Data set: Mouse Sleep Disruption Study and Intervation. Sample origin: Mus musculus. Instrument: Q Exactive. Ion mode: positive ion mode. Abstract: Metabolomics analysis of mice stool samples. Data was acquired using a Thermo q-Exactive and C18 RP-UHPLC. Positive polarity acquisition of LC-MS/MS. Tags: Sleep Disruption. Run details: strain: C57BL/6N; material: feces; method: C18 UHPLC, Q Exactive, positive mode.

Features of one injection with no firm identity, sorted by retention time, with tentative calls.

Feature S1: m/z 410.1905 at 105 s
VERY STRONG (60-100%): 86.096 [C5H12N+], 201.123 [C9H17N2O3+]
MEDIUM (5-25%): 70.065 [C4H8N+], 72.081 [C4H10N+], 84.081 [C5H10N+], 87.100, 129.102 [C6H13N2O+], 136.075 [C8H10NO+], 165.054 [C9H9O3+], 182.081 [C9H12NO3+], 183.113 [C9H15N2O2+], 202.126, 229.118 [C10H17N2O4+], 297.108 [C13H17N2O6+]
Annotation: [M+H]+ of C19H27N3O7; a weak lead is Ile-Asp-Tyr, CCC(C)C(N)C(=O)NC(CC(=O)O)C(=O)NC(Cc1ccc(O)cc1)C(=O)O or something close to it. Class: Polypeptides. Estimated probability 0.52.
Possible structures for C19H27N3O7 [M+H]+ (probability): Ile-Asp-Tyr, CCC(C)C(N)C(=O)NC(CC(=O)O)C(=O)NC(Cc1ccc(O)cc1)C(=O)O, p=37% | Leu-Asp-Tyr, CC(C)CC(N)C(=O)NC(CC(=O)O)C(=O)NC(Cc1ccc(O)cc1)C(=O)O, p=8% | other, p=55%

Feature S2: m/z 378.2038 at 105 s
VERY STRONG (60-100%): 70.065 [C4H8N+], 215.139 [C10H19N2O3+]
STRONG (25-60%): 86.096 [C5H12N+], 136.076 [C8H10NO+]
MEDIUM (5-25%): 72.081 [C4H10N+], 84.081 [C5H10N+], 164.106 [C10H14NO+], 200.127 [C10H18NO3+], 201.122 [C9H17N2O3+], 216.142, 233.128 [C13H17N2O2+], 261.123 [C14H17N2O3+], 323.195 [C17H27N2O4+ loss of C2HNO], 378.201 [precursor]
Annotation: [M+H]+ of C19H27N3O5; a weak lead is Tyr-Pro-Val, CC(C)C(NC(=O)C1CCCN1C(=O)C(N)Cc1ccc(O)cc1)C(=O)O or something close to it. Estimated probability 0.64.
Possible structures for C19H27N3O5 [M+H]+ (probability): Tyr-Pro-Val, CC(C)C(NC(=O)C1CCCN1C(=O)C(N)Cc1ccc(O)cc1)C(=O)O, p=64% | Pro-Tyr-Val, CC(C)C(NC(=O)C(Cc1ccc(O)cc1)NC(=O)C1CCCN1)C(=O)O, p=3% | other, p=33%

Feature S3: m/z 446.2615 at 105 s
VERY STRONG (60-100%): 72.081 [C4H10N+], 86.096 [C5H12N+]
STRONG (25-60%): 70.065 [C4H8N+], 105.066 [C3H9N2O2+], 216.097 [C8H14N3O4+]
MEDIUM (5-25%): 60.045 [C2H6NO+], 74.060 [C3H8NO+], 84.044 [C4H6NO+], 84.081 [C5H10N+], 110.071 [C5H8N3+], 116.071 [C5H10NO2+], 129.102 [C6H13N2O+], 181.061 [C8H9N2O3+], 201.123 [C9H17N2O3+]
Annotation: Ion formula probably C19H36N5O7+. This scan alone may not settle the call. Estimated probability 0.80.

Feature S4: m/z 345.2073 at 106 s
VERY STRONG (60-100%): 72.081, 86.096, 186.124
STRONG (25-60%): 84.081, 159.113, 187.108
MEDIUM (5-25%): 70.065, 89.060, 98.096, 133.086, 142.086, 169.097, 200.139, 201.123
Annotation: Low-mass fragments fit 98.096 C6H12N+, 89.060 C4H9O2+, 86.096 C5H12N+, 84.081 C5H10N+, 72.081 C4H10N+, 70.065 C4H8N+. Possible markers: 89.060 (polyethylene glycol unit), 86.096 (leucine or isoleucine immonium), 84.081 (lysine or pipecolate immonium).

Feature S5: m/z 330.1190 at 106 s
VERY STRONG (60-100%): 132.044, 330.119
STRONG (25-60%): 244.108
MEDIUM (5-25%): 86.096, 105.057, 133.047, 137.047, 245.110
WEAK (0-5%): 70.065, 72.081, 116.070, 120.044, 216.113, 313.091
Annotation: Low-mass fragments fit 86.096 C5H12N+.

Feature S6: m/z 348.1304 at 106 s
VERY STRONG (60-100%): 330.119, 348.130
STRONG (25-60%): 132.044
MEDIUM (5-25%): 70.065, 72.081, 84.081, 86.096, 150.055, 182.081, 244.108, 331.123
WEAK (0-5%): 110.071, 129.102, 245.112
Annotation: Tentative formulas, best first: C14H23ClN3O5+ (90% of fragment height). Precursor loses H2O to 330.119. Low-mass fragments fit 86.096 C5H12N+, 84.081 C5H10N+, 72.081 C4H10N+, 70.065 C4H8N+. Possible markers: 86.096 (leucine or isoleucine immonium).

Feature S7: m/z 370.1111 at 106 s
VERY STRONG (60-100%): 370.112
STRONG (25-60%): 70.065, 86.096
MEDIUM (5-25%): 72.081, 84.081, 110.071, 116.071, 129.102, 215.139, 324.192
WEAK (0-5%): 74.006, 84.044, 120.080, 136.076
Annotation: Low-mass fragments fit 136.076 C8H10NO+, 120.080 C8H10N+, 116.071 C5H10NO2+, 86.096 C5H12N+, 84.081 C5H10N+, 84.044 C4H6NO+, 72.081 C4H10N+, 70.065 C4H8N+. Possible markers: 86.096 (leucine or isoleucine immonium), 84.081 (lysine or pipecolate immonium), 70.065 (proline immonium).

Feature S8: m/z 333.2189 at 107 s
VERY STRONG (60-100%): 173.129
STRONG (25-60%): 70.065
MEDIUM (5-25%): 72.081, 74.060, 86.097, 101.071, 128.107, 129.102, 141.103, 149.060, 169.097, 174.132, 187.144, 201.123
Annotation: Tentative formulas, best first: C16H33N2O3S+ (97% of fragment height). Low-mass fragments fit 141.103 C7H13N2O+, 101.071 C4H9N2O+, 86.097 C5H12N+, 74.060 C3H8NO+, 72.081 C4H10N+, 70.065 C4H8N+. Possible markers: 86.097 (leucine or isoleucine immonium), 70.065 (proline immonium).

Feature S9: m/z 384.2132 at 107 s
VERY STRONG (60-100%): 384.212 [precursor]
STRONG (25-60%): 70.065 [C4H8N+], 72.081 [C4H10N+], 86.097 [C5H12N+]
MEDIUM (5-25%): 84.081 [C5H10N+], 110.071 [C5H8N3+], 116.071 [C5H10NO2+], 136.076 [C8H10NO+], 152.070 [C8H10NO2+], 164.070 [C9H10NO2+], 170.081 [C8H12NO3+], 272.159 [C12H22N3O4+], 293.185 [C16H25N2O3+ loss of C2H5NO3], 338.207 [C17H28N3O4+ loss of CH2O2]
Annotation: Ion formula probably C18H30N3O6+. This ion alone may not settle the call. Estimated probability 0.88.

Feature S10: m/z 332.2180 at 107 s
VERY STRONG (60-100%): 173.129 [C8H17N2O2+]
STRONG (25-60%): 201.123 [C9H17N2O3+]
MEDIUM (5-25%): 70.065 [C4H8N+], 72.081 [C4H10N+], 84.081 [C5H10N+], 86.097 [C5H12N+], 101.071 [C4H9N2O+], 129.102 [C6H13N2O+], 132.044 [C8H6NO+], 133.048, 149.060 [C9H9O2+], 174.133, 190.049, 245.111
Annotation: C15H30N3O5+; most likely C15H29N3O5 as [M+H]+. No structure assigned. Estimated probability 0.96.
Possible structures for C15H29N3O5 [M+H]+ (probability): Thr-Val-Ile, CCC(C)C(NC(=O)C(NC(=O)C(N)C(C)O)C(C)C)C(=O)O, p=22% | Thr-Val-Leu, CC(C)CC(NC(=O)C(NC(=O)C(N)C(C)O)C(C)C)C(=O)O, p=12% | other, p=66%

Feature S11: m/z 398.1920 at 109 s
VERY STRONG (60-100%): 352.187 [C17H26N3O5+ loss of CH2O2], 398.192 [precursor]
MEDIUM (5-25%): 70.065 [C4H8N+], 86.097 [C5H12N+], 110.071 [C5H8N3+], 316.165 [C17H22N3O3+ loss of CH6O4], 334.176 [C17H24N3O4+ loss of CH2O2 + H2O], 353.191
WEAK (0-5%): 71.086, 72.081 [C4H10N+], 317.149, 319.165, 335.182, 380.182 [C18H26N3O6+ loss of H2O]
Annotation: Ion formula probably C18H28N3O7+. Estimated probability 0.64.

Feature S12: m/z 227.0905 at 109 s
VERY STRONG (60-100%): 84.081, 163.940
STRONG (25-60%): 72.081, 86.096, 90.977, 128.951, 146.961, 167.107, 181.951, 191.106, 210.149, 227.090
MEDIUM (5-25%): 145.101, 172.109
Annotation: Low-mass fragments fit 84.081 C5H10N+, 72.081 C4H10N+. Possible markers: 84.081 (lysine or pipecolate immonium).

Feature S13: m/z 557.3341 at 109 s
VERY STRONG (60-100%): 70.065 [C4H8N+], 215.139 [C10H19N2O3+]
STRONG (25-60%): 72.081 [C4H10N+], 171.113 [C8H15N2O2+], 191.070 [C11H11O3+]
MEDIUM (5-25%): 86.097 [C5H12N+], 112.112 [C7H14N+], 129.139 [C7H17N2+], 143.118 [C7H15N2O+], 173.092 [C7H13N2O3+], 230.113 [C9H16N3O4+], 242.150 [C11H20N3O3+], 343.199, 557.338 [precursor]
Annotation: C30H45N4O6+; most likely C30H44N4O6 as [M+H]+. No structure assigned. Estimated probability 0.73.

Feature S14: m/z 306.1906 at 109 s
VERY STRONG (60-100%): 70.065 [C4H8N+], 246.170 [C12H24NO4+ loss of C2H4O2], 306.191 [precursor]
STRONG (25-60%): 86.097 [C5H12N+], 112.087, 210.149 [C12H20NO2+ loss of C2H8O4], 228.160 [C12H22NO3+ loss of C2H6O3]
MEDIUM (5-25%): 62.060 [C2H8NO+], 72.081 [C4H10N+], 132.066 [C5H10NO3+], 144.065 [C6H10NO3+], 229.162, 252.160 [C14H22NO3+ loss of 3 H2O], 270.170 [C14H24NO4+ loss of 2 H2O]
Annotation: C14H28NO6+; most likely C14H27NO6 as [M+H]+. No structure assigned. Estimated probability 0.86.

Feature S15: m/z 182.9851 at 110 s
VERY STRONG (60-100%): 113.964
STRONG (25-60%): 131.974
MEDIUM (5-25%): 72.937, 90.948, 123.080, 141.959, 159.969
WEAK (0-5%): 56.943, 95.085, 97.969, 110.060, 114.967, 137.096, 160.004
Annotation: Reads as inorganic or metal-containing ion. Estimated probability 0.80.

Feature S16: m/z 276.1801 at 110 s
VERY STRONG (60-100%): 216.160 [C11H22NO3+ loss of C2H4O2]
STRONG (25-60%): 276.180 [precursor]
MEDIUM (5-25%): 70.065 [C4H8N+], 72.081 [C4H10N+], 84.081 [C5H10N+], 86.097 [C5H12N+], 120.081 [C8H10N+], 198.149 [C11H20NO2+ loss of C2H6O3], 217.162, 235.170
WEAK (0-5%): 62.060, 95.086, 161.097, 253.039
Annotation: C13H26NO5+; most likely C13H25NO5 as [M+H]+. No structure assigned. Estimated probability 0.88.

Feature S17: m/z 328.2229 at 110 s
VERY STRONG (60-100%): 70.065 [C4H8N+], 215.139 [C10H19N2O3+]
STRONG (25-60%): 86.096 [C5H12N+], 229.155 [C11H21N2O3+ loss of C5H9NO]
MEDIUM (5-25%): 72.081 [C4H10N+], 84.081 [C5H10N+], 89.060, 116.071 [C5H10NO2+], 169.134 [C9H17N2O+], 183.149 [C10H19N2O+], 211.145 [C11H19N2O2+], 216.143, 300.989, 328.222 [precursor]
Annotation: [M+H]+ of C16H29N3O4; a weak lead is CCC(C)C(NC(=O)C1CCCN1C(=O)C(N)C(C)C)C(=O)O or something close to it. Estimated probability 0.52.
Possible structures for C16H29N3O4 [M+H]+ (probability): Ile-Pro-Val, CCC(C)C(N)C(=O)N1CCCC1C(=O)NC(C(=O)O)C(C)C, p=28% | Leu-Pro-Val, CC(C)CC(N)C(=O)N1CCCC1C(=O)NC(C(=O)O)C(C)C, p=10% | CCC(C)C(NC(=O)C1CCCN1C(=O)C(N)C(C)C)C(=O)O, p=3% | other, p=59%

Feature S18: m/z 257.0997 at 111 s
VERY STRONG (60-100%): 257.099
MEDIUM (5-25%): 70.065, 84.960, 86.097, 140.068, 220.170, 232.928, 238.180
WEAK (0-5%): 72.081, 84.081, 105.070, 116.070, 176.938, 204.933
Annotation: Ion formula probably C15H14NO3+. The selected precursor is its M+1 isotope peak.

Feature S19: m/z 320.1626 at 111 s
VERY STRONG (60-100%): 70.065 [C4H8N+], 86.097 [C5H12N+], 127.086 [C6H11N2O+]
STRONG (25-60%): 143.118 [C7H15N2O+], 150.059, 155.081 [C7H11N2O2+]
MEDIUM (5-25%): 72.081 [C4H10N+], 84.081 [C5H10N+], 104.053, 113.071 [C5H9N2O+], 116.071 [C5H10NO2+], 120.081 [C8H10N+], 148.112 [C10H14N+], 263.139 [C14H19N2O3+ loss of C2H3NO]
Annotation: Ion formula probably C16H22N3O4+. Estimated probability 0.72.
Possible structures for C16H21N3O4 [M+H]+ (probability): Pro-Gly-Phe, O=C(CNC(=O)C1CCCN1)NC(Cc1ccccc1)C(=O)O, p=13% | Phe-Pro-Gly, NC(Cc1ccccc1)C(=O)N1CCCC1C(=O)NCC(=O)O, p=8% | Gly-Pro-Phe, NCC(=O)N1CCCC1C(=O)NC(Cc1ccccc1)C(=O)O, p=6% | other, p=73%

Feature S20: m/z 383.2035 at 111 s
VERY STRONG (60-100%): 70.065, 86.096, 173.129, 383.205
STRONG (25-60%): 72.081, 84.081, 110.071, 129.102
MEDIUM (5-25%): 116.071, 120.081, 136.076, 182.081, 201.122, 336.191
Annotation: Low-mass fragments fit 120.081 C8H10N+, 116.071 C5H10NO2+, 86.096 C5H12N+, 84.081 C5H10N+, 72.081 C4H10N+, 70.065 C4H8N+. Possible markers: 120.081 (phenylalanine immonium), 86.096 (leucine or isoleucine immonium), 84.081 (lysine or pipecolate immonium).

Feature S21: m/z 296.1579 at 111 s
VERY STRONG (60-100%): 296.159 [precursor]
MEDIUM (5-25%): 70.065 [C4H8N+], 72.081 [C4H10N+], 84.081 [C5H10N+], 86.097 [C5H12N+], 110.071 [C5H8N3+], 120.081 [C8H10N+], 126.022, 129.102 [C6H13N2O+], 162.102 [C9H12N3+], 214.918, 232.928, 250.938, 260.094
Annotation: Ion formula probably C14H22N3O4+. This scan alone may not settle the call. Estimated probability 0.75.
Possible structures for C14H18N2O4 [M+NH4]+ (probability): tyrosyl-proline, NC(Cc1ccc(O)cc1)C(=O)N1CCCC1C(=O)O, p=10% | prolyltyrosine, O=C(O)C(Cc1ccc(O)cc1)NC(=O)C1CCCN1, p=3% | other, p=87%

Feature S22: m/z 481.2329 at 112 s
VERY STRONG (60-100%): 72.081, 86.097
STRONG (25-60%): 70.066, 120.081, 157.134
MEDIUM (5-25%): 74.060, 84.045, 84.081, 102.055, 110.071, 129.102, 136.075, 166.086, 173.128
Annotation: Tentative formulas, best first: C27H33N2O6+ (94% of fragment height). Low-mass fragments fit 157.134 C8H17N2O+, 120.081 C8H10N+, 102.055 C4H8NO2+, 86.097 C5H12N+, 84.081 C5H10N+, 84.045 C4H6NO+, 74.060 C3H8NO+, 72.081 C4H10N+, 70.066 C4H8N+. Possible markers: 120.081 (phenylalanine immonium), 86.097 (leucine or isoleucine immonium), 84.081 (lysine or pipecolate immonium).

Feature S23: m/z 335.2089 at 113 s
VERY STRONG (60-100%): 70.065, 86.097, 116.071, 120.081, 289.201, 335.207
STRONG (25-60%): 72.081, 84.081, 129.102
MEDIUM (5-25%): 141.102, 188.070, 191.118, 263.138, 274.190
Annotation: Tentative formulas, best first: C17H27N4O3+ (97% of fragment height). Low-mass fragments fit 120.081 C8H10N+, 116.071 C5H10NO2+, 86.097 C5H12N+, 84.081 C5H10N+, 72.081 C4H10N+, 70.065 C4H8N+. Possible markers: 120.081 (phenylalanine immonium), 86.097 (leucine or isoleucine immonium), 84.081 (lysine or pipecolate immonium).

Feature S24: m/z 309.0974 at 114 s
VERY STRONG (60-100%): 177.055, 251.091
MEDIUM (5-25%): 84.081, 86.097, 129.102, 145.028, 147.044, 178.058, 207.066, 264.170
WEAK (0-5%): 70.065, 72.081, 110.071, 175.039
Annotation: Tentative formulas, best first: C16H13N4O3+ (91% of fragment height). Precursor loses C5H8O4 to 177.055. Low-mass fragments fit 86.097 C5H12N+, 84.081 C5H10N+.

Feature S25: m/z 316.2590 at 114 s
VERY STRONG (60-100%): 86.096 [C5H12N+], 116.107 [C6H14NO+], 133.133 [C6H17N2O+]
STRONG (25-60%): 156.138 [C9H18NO+], 316.259 [precursor]
MEDIUM (5-25%): 70.065 [C4H8N+], 72.081 [C4H10N+], 84.081 [C5H10N+], 98.096 [C6H12N+], 117.110, 134.137, 149.060 [C9H9O2+], 184.133 [C10H18NO2+], 266.033
Annotation: Ion formula probably C16H34N3O3+. This scan alone may not settle the call. Estimated probability 0.73.

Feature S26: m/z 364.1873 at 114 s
VERY STRONG (60-100%): 70.065 [C4H8N+]
STRONG (25-60%): 72.081 [C4H10N+], 86.097 [C5H12N+], 263.139 [C14H19N2O3+]
MEDIUM (5-25%): 57.070 [C4H9+], 74.060 [C3H8NO+], 84.081 [C5H10N+], 116.071 [C5H10NO2+], 120.081 [C8H10N+], 129.102 [C6H13N2O+], 171.113 [C8H15N2O2+], 196.061 [C9H10NO4+], 199.108 [C9H15N2O3+], 364.187 [precursor]
Annotation: Likely Thr-Pro-Phe, CC(O)C(N)C(=O)N1CCCC1C(=O)NC(Cc1ccccc1)C(=O)O or a close isomer (C18H25N3O5, [M+H]+). Estimated probability 0.71.
Possible structures for C18H25N3O5 [M+H]+ (probability): Thr-Pro-Phe, CC(O)C(N)C(=O)N1CCCC1C(=O)NC(Cc1ccccc1)C(=O)O, p=71% | other, p=29%

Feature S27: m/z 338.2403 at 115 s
VERY STRONG (60-100%): 338.241 [precursor]
STRONG (25-60%): 86.096 [C5H12N+]
MEDIUM (5-25%): 70.065 [C4H8N+], 72.081 [C4H10N+], 84.044 [C4H6NO+], 84.081 [C5H10N+], 85.040 [C3H5N2O+], 110.071 [C5H8N3+], 116.070 [C5H10NO2+], 120.080 [C8H10N+], 129.102 [C6H13N2O+]
WEAK (0-5%): 136.076 [C8H10NO+], 173.117 [C9H17O3+], 239.139
Annotation: Ion formula probably C16H33N3NaO3+. This ion alone may not settle the call. Estimated probability 0.56.

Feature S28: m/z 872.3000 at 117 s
VERY STRONG (60-100%): 177.055 [C10H9O3+]
STRONG (25-60%): 309.096 [C15H17O7+]
MEDIUM (5-25%): 97.028 [C5H5O2+], 145.028 [C9H5O2+], 178.058
WEAK (0-5%): 86.097, 91.926, 115.039, 152.882, 201.916, 310.099, 441.136
Annotation: C35H54NO24+; most likely C35H50O24 as [M+NH4]+. No structure assigned. Class: Cinnamic acids and derivatives. Estimated probability 0.89.

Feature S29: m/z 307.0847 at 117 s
VERY STRONG (60-100%): 307.085 [precursor]
STRONG (25-60%): 124.087 [C6H10N3+ (piece *Nc1nc(C)cc(C)n1)], 204.044 [C6H10N3O3S+]
MEDIUM (5-25%): 120.044 [C7H6NO+ (piece *c1ccc(NC=O)cc1)], 123.079 [C6H9N3+•], 136.039 [C7H6NO2+], 148.050 [C7H6N3O+], 184.006 [C7H6NO3S+ (piece *S(=O)(=O)c1ccc(NC=O)cc1)], 241.108 [C13H13N4O+ loss of H2O2S]
WEAK (0-5%): 65.039 [C5H5+], 93.034 [C6H5O+], 122.071 [C6H8N3+ (piece *Nc1nc(C)cc(C)n1)], 138.055 [C7H8NO2+], 205.047
Annotation: Likely Cc1cc(C)nc(NS(=O)(=O)c2ccc(NC=O)cc2)n1 (C13H14N4O3S, [M+H]+). Class: Benzene and substituted derivatives. Estimated probability 0.73.
Possible structures for C13H14N4O3S [M+H]+ (probability): Cc1cc(C)nc(NS(=O)(=O)c2ccc(NC=O)cc2)n1, p=73% | other, p=27%
